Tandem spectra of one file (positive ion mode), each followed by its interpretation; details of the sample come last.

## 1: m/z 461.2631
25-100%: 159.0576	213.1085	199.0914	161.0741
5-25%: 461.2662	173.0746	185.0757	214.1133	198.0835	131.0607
Fragments with one fitting formula: 131.0607 C8H7N2+. No confident formula. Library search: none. It comes off at 4.2 min.

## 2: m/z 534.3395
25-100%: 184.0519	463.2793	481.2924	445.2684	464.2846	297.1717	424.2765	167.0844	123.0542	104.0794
No confident formula. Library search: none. It comes off at 4.3 min.

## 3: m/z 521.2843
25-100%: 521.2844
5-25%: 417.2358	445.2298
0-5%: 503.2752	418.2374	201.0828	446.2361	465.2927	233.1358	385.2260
Formula candidates: C31H41N2O3S+, score 0.17. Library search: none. It comes off at 4.4 min.

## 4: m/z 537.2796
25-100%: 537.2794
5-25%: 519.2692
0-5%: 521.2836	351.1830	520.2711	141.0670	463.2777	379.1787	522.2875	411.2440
Neutral losses: H2O to 519.2692, C2H2O3 to 463.2777. No confident formula. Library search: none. It comes off at 4.6 min.

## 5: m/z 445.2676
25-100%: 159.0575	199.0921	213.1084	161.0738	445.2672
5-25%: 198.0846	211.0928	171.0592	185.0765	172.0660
No confident formula. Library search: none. It comes off at 4.7 min.

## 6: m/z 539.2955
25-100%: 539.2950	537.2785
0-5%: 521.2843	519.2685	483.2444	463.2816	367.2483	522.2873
Formula candidates: C27H43N2O9+, score 0.25. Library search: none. It comes off at 4.9 min.

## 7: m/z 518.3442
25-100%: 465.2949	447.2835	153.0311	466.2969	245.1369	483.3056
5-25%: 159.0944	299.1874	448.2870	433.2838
Neutral losses: H2O + NH3 to 483.3056. No confident formula. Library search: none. It comes off at 5.1 min.

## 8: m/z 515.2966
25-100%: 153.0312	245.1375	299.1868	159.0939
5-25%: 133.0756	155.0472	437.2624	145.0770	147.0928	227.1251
Fragments with one fitting formula: 133.0756 C8H9N2+. No confident formula. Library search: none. It comes off at 5.4 min.

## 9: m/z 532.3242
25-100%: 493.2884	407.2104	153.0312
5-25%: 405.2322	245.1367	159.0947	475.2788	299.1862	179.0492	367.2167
No confident formula. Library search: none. It comes off at 5.5 min.

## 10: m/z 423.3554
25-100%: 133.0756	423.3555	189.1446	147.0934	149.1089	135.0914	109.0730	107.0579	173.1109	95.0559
Fragments with one fitting formula: 135.0914 C8H11N2+, 133.0756 C8H9N2+. No confident formula. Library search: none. It comes off at 5.7 min.

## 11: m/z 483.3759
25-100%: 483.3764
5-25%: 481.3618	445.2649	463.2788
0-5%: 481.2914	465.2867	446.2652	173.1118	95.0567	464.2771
No confident formula. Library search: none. It comes off at 5.7 min.

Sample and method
Species: Tricholoma inamoenum
Instrument: impact HD
Sample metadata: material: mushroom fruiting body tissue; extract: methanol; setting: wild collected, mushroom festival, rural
Dataset: Mount Pisgah Mushrooms 2019 Samples
Repository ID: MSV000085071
